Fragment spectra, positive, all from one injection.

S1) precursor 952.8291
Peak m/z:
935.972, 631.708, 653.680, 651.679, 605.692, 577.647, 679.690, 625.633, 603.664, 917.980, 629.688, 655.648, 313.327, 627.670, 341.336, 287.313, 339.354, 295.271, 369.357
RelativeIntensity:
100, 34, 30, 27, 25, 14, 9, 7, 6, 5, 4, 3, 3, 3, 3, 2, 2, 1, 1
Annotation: Ion formula probably C61H110NO6+. RT 28.2 min.
Fragment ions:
  605.692: C43H89+
  631.708: C45H91+
  651.679: C47H87+
  653.680: C43H89O3+

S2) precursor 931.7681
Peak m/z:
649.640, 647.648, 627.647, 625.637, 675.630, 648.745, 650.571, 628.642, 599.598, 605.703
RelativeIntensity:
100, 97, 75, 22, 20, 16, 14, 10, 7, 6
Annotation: The ion is C59H104NaO6+. A better scan would help confirm this. RT 28.1 min.

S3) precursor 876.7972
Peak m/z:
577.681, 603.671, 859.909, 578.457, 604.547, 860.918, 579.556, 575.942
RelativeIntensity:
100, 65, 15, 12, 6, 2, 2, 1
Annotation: The ion is C55H106NO6+. A better scan would help confirm this. RT 28.1 min.

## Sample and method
Acquired on: LTQ Velos ETD
Run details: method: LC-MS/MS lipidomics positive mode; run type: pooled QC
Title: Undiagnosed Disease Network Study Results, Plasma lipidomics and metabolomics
Tags: metabolomics, lipidomics, rare disease, undiagnosed diseases, plasma
